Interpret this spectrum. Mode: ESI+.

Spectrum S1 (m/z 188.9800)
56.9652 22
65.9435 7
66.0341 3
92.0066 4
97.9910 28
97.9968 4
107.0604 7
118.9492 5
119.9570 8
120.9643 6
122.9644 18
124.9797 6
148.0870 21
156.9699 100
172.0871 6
Likely inorganic or metal-containing ion. tR 11.9 min.

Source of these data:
Species: Mus musculus
MS platform: Q Exactive
This injection: extract: methanol-water (1:1); sex: female; method: C18 reverse phase, positive ESI, Q Exactive; material: vagina
Data set: ABX 3D Mouse Plates 17-21
MassIVE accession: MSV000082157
